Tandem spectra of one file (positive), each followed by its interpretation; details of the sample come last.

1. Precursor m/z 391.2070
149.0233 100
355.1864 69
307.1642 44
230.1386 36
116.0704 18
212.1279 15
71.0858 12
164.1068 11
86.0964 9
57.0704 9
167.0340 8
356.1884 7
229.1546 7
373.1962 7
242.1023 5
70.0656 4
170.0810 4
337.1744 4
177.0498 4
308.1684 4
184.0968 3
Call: Ion C17H31N2O8+, likely [M+H]+ of C17H30N2O8; structure open. Likely class: Carboxylic acids and derivatives. A better scan would help confirm this. (p = 0.89). Observed at 1.7 min.
Peaks: 373.1962 C17H29N2O7+; 355.1864 C17H27N2O6+; 307.1642 C16H23N2O4+; 242.1023 C11H16NO5+; 230.1386 C11H20NO4+; 229.1546 C11H21N2O3+; 212.1279 C11H18NO3+; 170.0810 C8H12NO3+; 167.0340 C8H7O4+; 164.1068 C10H14NO+; 149.0233 C8H5O3+; 116.0704 C5H10NO2+; 86.0964 C5H12N+; 71.0858 C5H11+; 70.0656 C4H8N+; 57.0704 C4H9+
Chance of each structure for C17H30N2O8 [M+H]+: CC(C)CC(NCC(=O)C(O)C(O)C(O)CO)C(=O)N1CCCC1C(=O)O (in silico) 12%; other 88%

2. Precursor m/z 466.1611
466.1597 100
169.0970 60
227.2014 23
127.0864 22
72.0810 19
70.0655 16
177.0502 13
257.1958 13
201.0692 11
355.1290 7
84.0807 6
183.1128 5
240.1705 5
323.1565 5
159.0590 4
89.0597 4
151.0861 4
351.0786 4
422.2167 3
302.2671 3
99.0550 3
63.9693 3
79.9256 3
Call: Low-mass fragments fit 99.0550 C4H7N2O+, 89.0597 C4H9O2+, 84.0807 C5H10N+, 72.0810 C4H10N+, 70.0655 C4H8N+. Observed at 1.7 min.

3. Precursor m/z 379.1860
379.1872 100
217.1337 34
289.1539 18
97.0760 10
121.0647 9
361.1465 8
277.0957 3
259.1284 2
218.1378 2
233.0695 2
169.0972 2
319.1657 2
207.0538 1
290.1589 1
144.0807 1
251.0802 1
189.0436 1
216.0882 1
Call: Ion formula probably C19H27N2O6+. This ion alone may not settle the call. (p = 0.67). Observed at 1.7 min.
Peaks: 379.1872 C19H27N2O6+ (precursor); 319.1657 C17H23N2O4+; 289.1539 C16H21N2O3+; 259.1284 C11H19N2O5+; 217.1337 C13H17N2O+; 169.0972 C8H13N2O2+; 121.0647 C8H9O+; 97.0760 C5H9N2+

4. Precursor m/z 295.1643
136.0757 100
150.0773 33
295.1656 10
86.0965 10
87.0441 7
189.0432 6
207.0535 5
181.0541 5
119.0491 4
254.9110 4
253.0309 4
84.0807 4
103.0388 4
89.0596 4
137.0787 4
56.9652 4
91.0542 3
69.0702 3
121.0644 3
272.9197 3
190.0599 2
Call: Ion C15H23N2O4+, likely [M+H]+ of C15H22N2O4; structure open. Likely class: Carboxylic acids and derivatives. (p = 0.96). Observed at 1.7 min.
Peaks: 295.1656 C15H23N2O4+ (precursor); 136.0757 C8H10NO+; 119.0491 C8H7O+; 87.0441 C4H7O2+; 86.0965 C5H12N+
Chance of each structure for C15H22N2O4 [M+H]+: H-Tyr-Ile-OH, CCC(C)C(NC(=O)C(N)Cc1ccc(O)cc1)C(=O)O 23%; H-Tyr-Leu-OH, CC(C)CC(NC(=O)C(N)Cc1ccc(O)cc1)C(=O)O 12%; other 65%

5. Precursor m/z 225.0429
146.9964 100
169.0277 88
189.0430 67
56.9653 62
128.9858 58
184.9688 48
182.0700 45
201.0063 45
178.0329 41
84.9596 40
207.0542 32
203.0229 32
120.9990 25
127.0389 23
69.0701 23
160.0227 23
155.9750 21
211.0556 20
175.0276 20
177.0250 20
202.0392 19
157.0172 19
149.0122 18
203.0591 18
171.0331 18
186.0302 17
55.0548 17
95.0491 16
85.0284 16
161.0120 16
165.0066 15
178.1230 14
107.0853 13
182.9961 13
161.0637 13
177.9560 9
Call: Mass differences fit C3H6 to 182.9961, C6H6 to 146.9964. Low-mass fragments fit 95.0491 C6H7O+, 85.0284 C4H5O2+, 69.0701 C5H9+, 55.0548 C4H7+. Observed at 1.7 min.

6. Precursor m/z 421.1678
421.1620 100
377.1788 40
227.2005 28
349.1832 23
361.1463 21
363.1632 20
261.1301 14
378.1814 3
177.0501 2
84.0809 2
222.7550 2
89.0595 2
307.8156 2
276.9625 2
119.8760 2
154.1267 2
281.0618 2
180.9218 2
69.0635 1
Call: Ranked ion formulas (unconfirmed): C16H30NaO11+, score 0.52; C22H29O6S+, score 0.23. Top candidate: [M+Na]+ of C16H30O11. Under C16H30NaO11+: peaks explained: 377.1788 C15H30NaO9+, 361.1463 C14H26NaO9+, 349.1832 C14H30NaO8+, 261.1301 C10H22NaO6+, 89.0595 C4H9O2+. Mass differences fit CO2 to 377.1788, C2H4O2 to 361.1463. Observed at 1.7 min.

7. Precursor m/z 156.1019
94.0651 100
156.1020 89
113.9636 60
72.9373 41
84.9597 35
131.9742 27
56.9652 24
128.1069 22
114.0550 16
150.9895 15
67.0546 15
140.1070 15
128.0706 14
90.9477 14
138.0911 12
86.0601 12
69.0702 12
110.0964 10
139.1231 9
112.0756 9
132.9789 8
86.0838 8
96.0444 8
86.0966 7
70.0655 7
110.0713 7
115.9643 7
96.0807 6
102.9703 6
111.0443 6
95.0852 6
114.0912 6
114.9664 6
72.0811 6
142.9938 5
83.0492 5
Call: Ion formula probably C8H14NO2+. Observed at 1.7 min.

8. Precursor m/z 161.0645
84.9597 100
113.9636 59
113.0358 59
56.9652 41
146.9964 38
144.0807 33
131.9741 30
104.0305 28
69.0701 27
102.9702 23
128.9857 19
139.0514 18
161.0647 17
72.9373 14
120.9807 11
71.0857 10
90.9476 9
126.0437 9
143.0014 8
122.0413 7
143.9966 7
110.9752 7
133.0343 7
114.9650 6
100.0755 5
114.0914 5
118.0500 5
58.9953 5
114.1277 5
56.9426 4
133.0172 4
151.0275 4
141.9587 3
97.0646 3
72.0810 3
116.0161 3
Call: Low-mass fragments fit 71.0857 C5H11+, 69.0701 C5H9+. Observed at 1.7 min.

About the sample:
Organism: Homo sapiens
Acquired on: Q Exactive
Study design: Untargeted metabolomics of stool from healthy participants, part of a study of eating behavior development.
Sample metadata: material: stool; method: C18 RP-UHPLC, Q Exactive, positive mode; extract: ethanol-water (9:1); clinical group: healthy
Data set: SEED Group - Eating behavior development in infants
